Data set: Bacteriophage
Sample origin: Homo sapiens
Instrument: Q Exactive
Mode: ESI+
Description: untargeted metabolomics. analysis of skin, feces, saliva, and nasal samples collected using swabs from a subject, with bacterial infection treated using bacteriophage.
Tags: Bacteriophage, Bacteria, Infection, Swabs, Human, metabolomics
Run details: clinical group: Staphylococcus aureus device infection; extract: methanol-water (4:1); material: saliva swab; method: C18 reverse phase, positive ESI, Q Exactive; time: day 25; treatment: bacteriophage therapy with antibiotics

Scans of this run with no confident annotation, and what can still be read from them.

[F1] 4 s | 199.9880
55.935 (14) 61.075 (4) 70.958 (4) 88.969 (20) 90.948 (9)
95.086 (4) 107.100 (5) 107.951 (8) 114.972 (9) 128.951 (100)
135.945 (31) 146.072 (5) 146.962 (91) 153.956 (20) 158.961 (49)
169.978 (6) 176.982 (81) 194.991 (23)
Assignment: Likely inorganic or metal-containing ion.

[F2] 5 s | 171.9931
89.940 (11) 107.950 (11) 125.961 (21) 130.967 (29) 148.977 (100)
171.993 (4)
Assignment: Likely inorganic or metal-containing ion.

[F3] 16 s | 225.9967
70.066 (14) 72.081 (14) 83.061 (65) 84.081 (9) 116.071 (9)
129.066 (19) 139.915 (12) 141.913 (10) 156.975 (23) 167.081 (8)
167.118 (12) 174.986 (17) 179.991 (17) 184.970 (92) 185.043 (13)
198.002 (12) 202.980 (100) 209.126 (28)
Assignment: Losses from the precursor: CO to 198.002, CH2O2 to 179.991.

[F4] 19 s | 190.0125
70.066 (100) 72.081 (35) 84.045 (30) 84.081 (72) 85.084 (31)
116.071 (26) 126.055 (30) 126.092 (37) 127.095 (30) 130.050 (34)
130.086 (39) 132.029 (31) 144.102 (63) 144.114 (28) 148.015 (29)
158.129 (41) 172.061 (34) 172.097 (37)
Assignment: Unknown.

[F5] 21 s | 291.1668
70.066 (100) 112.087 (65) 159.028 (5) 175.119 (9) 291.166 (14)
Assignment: Tentative composition C11H23N4O5+. Another ion of the same compound would help confirm this.
Annotated peaks: 291.166: C11H23N4O5+ precursor; 175.119: C6H15N4O2+ (C5H8O3 lost); 112.087: C5H10N3+ (C6H13NO5 lost); 70.066: C4H8N+

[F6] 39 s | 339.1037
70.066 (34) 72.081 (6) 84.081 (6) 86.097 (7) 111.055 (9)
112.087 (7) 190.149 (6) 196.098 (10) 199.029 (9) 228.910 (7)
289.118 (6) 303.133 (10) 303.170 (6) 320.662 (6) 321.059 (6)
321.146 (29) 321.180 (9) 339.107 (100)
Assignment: Small ions: 112.087 C5H10N3+, 111.055 C5H7N2O+, 86.097 C5H12N+, 84.081 C5H10N+, 72.081 C4H10N+, 70.066 C4H8N+. Possible markers: 86.097 (leucine or isoleucine immonium), 84.081 (lysine or pipecolate immonium), 70.066 (proline immonium).

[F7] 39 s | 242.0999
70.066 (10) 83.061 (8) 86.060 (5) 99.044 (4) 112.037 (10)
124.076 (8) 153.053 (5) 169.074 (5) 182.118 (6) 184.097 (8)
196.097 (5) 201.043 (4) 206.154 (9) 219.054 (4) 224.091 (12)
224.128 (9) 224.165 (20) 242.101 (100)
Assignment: Composition C9H17NNaO5+; not identified further. Another ion of the same compound would help confirm this.
Annotated peaks: 242.101: C9H17NNaO5+ precursor; 184.097: C9H14NO3+ (H3NaO2 lost); 169.074: C8H11NO3+•; 153.053: C6H10NaO3+ (C3H7NO2 lost); 124.076: C7H10NO+ (C2H7NaO4 lost); 112.037: C3H7NNaO2+ (C6H10O3 lost); 99.044: C5H7O2+ (C4H10NNaO3 lost); 86.060: C4H8NO+ (C5H9NaO4 lost); 70.066: C4H8N+ (C5H9NaO5 lost)

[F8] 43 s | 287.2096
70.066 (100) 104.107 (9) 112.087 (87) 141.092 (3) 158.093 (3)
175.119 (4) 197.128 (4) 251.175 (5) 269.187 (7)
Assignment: Small ions: 112.087 C5H10N3+, 104.107 C5H14NO+, 70.066 C4H8N+. Possible markers: 70.066 (proline immonium).

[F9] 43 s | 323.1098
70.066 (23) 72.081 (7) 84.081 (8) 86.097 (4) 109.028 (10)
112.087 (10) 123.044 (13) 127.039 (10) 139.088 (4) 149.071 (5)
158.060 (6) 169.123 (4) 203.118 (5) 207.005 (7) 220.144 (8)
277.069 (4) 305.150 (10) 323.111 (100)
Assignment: Candidate ion formulas, none certain: C12H15N6O5+ (63% of fragment height). Small ions: 127.039 C6H7O3+, 123.044 C7H7O2+, 112.087 C5H10N3+, 109.028 C6H5O2+, 86.097 C5H12N+, 84.081 C5H10N+, 72.081 C4H10N+, 70.066 C4H8N+. Possible markers: 86.097 (leucine or isoleucine immonium), 84.081 (lysine or pipecolate immonium), 70.066 (proline immonium).

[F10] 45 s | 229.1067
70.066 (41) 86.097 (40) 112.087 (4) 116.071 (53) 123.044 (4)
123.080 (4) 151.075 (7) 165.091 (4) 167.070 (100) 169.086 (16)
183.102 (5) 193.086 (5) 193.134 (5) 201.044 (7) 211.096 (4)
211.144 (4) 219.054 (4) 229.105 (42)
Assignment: Losses from the precursor: C2H4O2 to 169.086. Small ions: 86.097 C5H12N+, 70.066 C4H8N+. Possible markers: 86.097 (leucine or isoleucine immonium), 70.066 (proline immonium).

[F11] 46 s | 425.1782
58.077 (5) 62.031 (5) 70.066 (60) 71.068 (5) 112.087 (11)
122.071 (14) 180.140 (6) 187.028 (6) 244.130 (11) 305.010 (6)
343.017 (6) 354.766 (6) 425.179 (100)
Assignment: Small ions: 122.071 C6H8N3+, 112.087 C5H10N3+, 70.066 C4H8N+. Possible markers: 70.066 (proline immonium).

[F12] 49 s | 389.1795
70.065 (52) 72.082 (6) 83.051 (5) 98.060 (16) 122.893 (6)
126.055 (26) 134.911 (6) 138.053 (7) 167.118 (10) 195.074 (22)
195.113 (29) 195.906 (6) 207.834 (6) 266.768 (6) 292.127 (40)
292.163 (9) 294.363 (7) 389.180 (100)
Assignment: Small ions: 167.118 C9H15N2O+, 126.055 C6H8NO2+, 98.060 C5H8NO+, 70.065 C4H8N+. Possible markers: 70.065 (proline immonium).

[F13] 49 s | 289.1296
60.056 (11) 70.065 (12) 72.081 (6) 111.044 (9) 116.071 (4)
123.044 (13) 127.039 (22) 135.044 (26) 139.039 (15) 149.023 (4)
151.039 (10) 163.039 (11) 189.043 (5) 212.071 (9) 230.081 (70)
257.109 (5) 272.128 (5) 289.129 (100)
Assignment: Ion C14H17N4O3+, likely [M+H]+ of C14H16N4O3; structure open.
Annotated peaks: 289.129: C14H17N4O3+ precursor; 230.081: C13H12NO3+ (CH5N3 lost); 212.071: C13H10NO2+ (CH7N3O lost); 163.039: C9H7O3+ (C5H10N4 lost); 151.039: C8H7O3+ (C6H10N4 lost); 149.023: C8H5O3+ (C6H12N4 lost); 139.039: C7H7O3+ (C7H10N4 lost); 135.044: C8H7O2+ (C6H10N4O lost); 127.039: C6H7O3+ (C8H10N4 lost); 123.044: C7H7O2+ (C7H10N4O lost); 116.071: C5H10NO2+ (C9H7N3O lost); 111.044: C6H7O2+ (C8H10N4O lost); 72.081: C4H10N+; 70.065: C4H8N+

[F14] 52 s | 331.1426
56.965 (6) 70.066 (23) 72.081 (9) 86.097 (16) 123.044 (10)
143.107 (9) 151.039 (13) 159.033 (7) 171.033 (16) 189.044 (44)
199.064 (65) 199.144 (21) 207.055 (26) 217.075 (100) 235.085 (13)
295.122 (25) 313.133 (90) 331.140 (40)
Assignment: Likely metal adduct ion.

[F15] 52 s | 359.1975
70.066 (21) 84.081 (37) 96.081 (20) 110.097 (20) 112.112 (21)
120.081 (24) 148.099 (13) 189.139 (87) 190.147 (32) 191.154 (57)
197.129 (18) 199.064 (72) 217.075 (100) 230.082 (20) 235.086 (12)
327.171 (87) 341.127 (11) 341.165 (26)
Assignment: Tentative composition C20H27N2O4+.
Annotated peaks: 327.171: C19H23N2O3+ (CH4O lost); 230.082: C13H12NO3+ (C7H15NO lost); 197.129: C10H17N2O2+ (C10H10O2 lost); 191.154: C12H19N2+ (C8H8O4 lost); 190.147: C12H18N2+•; 189.139: C12H17N2+ (C8H10O4 lost); 148.099: C9H12N2+•; 120.081: C8H10N+; 112.112: C7H14N+; 110.097: C7H12N+; 96.081: C6H10N+; 84.081: C5H10N+; 70.066: C4H8N+

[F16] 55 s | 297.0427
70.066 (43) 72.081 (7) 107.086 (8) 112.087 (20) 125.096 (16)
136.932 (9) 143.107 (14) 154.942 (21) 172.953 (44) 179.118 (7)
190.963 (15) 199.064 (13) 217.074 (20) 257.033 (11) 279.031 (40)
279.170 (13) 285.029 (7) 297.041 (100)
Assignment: Losses from the precursor: H2O to 279.031. Small ions: 107.086 C8H11+, 72.081 C4H10N+, 70.066 C4H8N+. Possible markers: 70.066 (proline immonium).

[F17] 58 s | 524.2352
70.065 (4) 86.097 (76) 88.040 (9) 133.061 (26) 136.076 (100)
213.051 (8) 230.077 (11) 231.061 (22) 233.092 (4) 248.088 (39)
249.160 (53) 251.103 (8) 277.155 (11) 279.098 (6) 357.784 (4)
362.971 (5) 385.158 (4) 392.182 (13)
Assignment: Ion C23H34N5O9+, likely [M+H]+ of C23H33N5O9; structure open. Likely class: Polypeptides.
Possible structures for C23H33N5O9 [M+H]+ (probability): CCC(C)C(N)C(=O)NC(Cc1ccc(O)cc1)C(=O)NC(CC(=O)O)C(=O)NC(CC(N)=O)C(=O)O (in silico): 7%; CC(C)CC(N)C(=O)NC(Cc1ccc(O)cc1)C(=O)NC(CC(=O)O)C(=O)NC(CC(N)=O)C(=O)O (in silico): 6%; other: 87%
Annotated peaks: 392.182: C19H26N3O6+ (C4H8N2O3 lost); 279.098: C13H15N2O5+; 277.155: C15H21N2O3+; 251.103: C12H15N2O4+; 249.160: C14H21N2O2+; 248.088: C8H14N3O6+; 233.092: C12H13N2O3+; 231.061: C8H11N2O6+; 230.077: C8H12N3O5+; 213.051: C8H9N2O5+; 136.076: C8H10NO+; 133.061: C4H9N2O3+; 88.040: C3H6NO2+; 86.097: C5H12N+; 70.065: C4H8N+

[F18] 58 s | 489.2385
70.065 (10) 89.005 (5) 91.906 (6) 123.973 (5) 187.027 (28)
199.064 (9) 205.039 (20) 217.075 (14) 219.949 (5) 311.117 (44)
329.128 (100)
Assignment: Candidate ion formulas, none certain: C21H37N4O7S+ (90% of fragment height). Small ions: 70.065 C4H8N+.

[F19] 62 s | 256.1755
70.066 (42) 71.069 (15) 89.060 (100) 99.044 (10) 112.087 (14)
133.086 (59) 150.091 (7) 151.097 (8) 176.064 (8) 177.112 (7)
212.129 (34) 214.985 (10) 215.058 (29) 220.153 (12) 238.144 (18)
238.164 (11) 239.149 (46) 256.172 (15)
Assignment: Tentative composition C10H26NO6+.
Possible structures for C10H22O6 [M+NH4]+ (probability): pentaethylene glycol, OCCOCCOCCOCCOCCO: 30%; other: 70%
Annotated peaks: 239.149: C10H23O6+ (NH3 lost); 238.164: C10H24NO5+ (H2O lost); 177.112: C8H17O4+ (C2H9NO2 lost); 151.097: C6H15O4+ (C4H11NO2 lost); 133.086: C6H13O3+ (C4H13NO3 lost); 99.044: C5H7O2+ (C5H19NO4 lost); 89.060: C4H9O2+ (C6H17NO4 lost); 70.066: C4H8N+ (C6H18O6 lost)

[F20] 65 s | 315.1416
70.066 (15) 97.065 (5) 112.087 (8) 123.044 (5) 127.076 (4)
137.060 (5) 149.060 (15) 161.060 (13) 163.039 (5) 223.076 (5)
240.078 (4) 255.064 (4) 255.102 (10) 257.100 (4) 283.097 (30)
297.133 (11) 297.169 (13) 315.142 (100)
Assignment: Small ions: 123.044 C7H7O2+, 112.087 C5H10N3+, 97.065 C6H9O+, 70.066 C4H8N+. Possible markers: 70.066 (proline immonium).

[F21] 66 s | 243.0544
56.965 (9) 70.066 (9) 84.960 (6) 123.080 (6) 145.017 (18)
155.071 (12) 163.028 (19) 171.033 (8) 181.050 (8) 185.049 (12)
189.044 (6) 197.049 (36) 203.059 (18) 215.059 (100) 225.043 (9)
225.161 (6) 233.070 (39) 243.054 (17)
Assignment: Likely metal adduct ion.

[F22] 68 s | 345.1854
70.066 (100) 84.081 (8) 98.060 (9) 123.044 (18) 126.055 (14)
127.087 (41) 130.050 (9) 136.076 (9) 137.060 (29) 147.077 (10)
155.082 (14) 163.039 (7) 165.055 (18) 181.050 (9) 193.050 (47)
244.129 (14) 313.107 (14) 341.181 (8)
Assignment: Small ions: 155.082 C7H11N2O2+, 147.077 C5H11N2O3+, 136.076 C8H10NO+, 130.050 C5H8NO3+, 127.087 C6H11N2O+, 126.055 C6H8NO2+, 123.044 C7H7O2+, 98.060 C5H8NO+, 84.081 C5H10N+, 70.066 C4H8N+. Possible markers: 70.066 (proline immonium).

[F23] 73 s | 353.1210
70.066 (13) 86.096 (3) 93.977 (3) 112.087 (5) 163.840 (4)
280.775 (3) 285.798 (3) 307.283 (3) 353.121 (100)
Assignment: Candidate ion formulas, none certain: C13H17N6O6+ (46% of fragment height). Small ions: 112.087 C5H10N3+, 86.096 C5H12N+, 70.066 C4H8N+. Possible markers: 86.096 (leucine or isoleucine immonium), 70.066 (proline immonium).

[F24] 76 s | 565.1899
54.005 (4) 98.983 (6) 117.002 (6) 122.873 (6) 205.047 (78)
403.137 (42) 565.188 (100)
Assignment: Tentative composition C25H34NaO13+.
Annotated peaks: 565.188: C25H34NaO13+ precursor; 403.137: C19H24NaO8+ (C6H10O5 lost); 205.047: C9H10NaO4+

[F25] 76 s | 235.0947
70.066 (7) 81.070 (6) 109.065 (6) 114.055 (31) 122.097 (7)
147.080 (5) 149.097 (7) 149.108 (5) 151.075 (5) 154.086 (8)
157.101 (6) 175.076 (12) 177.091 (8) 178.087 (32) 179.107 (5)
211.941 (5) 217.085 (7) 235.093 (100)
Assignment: Losses from the precursor: H2O to 217.085. Small ions: 154.086 C8H12NO2+, 149.097 C10H13O+, 114.055 C5H8NO2+, 109.065 C7H9O+, 81.070 C6H9+, 70.066 C4H8N+. Possible markers: 70.066 (proline immonium).
